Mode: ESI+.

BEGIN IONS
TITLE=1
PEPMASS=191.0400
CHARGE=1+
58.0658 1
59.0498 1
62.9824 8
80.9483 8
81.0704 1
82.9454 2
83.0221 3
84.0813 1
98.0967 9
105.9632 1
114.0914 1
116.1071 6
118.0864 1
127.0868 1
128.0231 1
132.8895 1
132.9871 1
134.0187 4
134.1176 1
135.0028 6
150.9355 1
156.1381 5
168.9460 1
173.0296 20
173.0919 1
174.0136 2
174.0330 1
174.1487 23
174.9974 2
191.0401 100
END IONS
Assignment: Mass differences fit NH3 to 174.0136, H2O to 173.0296. Formula: undetermined. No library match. It comes off at 0.3 min.

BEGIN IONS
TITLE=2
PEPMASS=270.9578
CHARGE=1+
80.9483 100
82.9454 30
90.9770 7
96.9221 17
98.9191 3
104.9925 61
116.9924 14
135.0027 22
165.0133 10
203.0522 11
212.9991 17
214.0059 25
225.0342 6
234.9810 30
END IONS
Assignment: Reads as inorganic or metal-containing ion. This scan alone may not settle the call. It comes off at 0.3 min.

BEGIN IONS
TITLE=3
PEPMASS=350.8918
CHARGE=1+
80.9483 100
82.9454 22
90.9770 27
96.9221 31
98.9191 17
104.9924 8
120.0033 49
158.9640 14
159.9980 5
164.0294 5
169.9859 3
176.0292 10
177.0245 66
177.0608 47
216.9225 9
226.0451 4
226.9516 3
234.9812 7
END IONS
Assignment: Reads as inorganic or metal-containing ion. It comes off at 0.2 min.

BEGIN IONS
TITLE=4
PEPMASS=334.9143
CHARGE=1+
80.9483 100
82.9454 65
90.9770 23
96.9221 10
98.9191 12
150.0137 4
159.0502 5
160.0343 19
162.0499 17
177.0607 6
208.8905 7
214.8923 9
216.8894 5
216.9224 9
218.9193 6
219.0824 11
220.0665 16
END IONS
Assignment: Reads as inorganic or metal-containing ion. It comes off at 0.2 min.

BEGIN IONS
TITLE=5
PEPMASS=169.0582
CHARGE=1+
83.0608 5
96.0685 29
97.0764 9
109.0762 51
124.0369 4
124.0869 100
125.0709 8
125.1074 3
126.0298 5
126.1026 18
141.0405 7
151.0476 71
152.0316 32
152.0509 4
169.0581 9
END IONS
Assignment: Composition C5H10N2NaO3+; not identified further. Some main peaks are unassigned, so the spectrum may be mixed. It comes off at 0.3 min.

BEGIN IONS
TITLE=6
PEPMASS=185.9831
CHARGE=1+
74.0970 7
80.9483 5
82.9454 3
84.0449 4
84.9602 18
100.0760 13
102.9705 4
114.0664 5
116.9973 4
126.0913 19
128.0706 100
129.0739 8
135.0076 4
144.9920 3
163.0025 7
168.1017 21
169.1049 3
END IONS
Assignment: Reads as inorganic or metal-containing ion. This scan alone may not settle the call. It comes off at 0.2 min.

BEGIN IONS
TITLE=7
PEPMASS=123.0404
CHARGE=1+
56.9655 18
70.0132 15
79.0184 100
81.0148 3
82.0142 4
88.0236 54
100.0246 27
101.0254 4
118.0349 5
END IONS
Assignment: Likely magnesium adduct ion: MgC4H7N2O+. This scan alone may not settle the call. It comes off at 0.2 min.

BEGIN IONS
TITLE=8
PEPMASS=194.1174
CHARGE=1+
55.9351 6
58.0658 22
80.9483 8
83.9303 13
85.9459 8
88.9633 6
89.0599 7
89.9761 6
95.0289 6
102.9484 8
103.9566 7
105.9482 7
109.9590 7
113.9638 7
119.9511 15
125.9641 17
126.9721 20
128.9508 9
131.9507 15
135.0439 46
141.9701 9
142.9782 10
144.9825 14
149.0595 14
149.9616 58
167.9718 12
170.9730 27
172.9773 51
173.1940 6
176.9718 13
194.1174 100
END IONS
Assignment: Tentative composition C11H16NO2+. This scan alone may not settle the call. Some main peaks are unassigned, so the spectrum may be mixed. It comes off at 0.2 min.

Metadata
Organism: Homo sapiens
Acquired on: Q Exactive
Study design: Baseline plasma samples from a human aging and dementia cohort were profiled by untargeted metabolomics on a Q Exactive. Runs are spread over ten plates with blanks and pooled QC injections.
Material: blood plasma
Study: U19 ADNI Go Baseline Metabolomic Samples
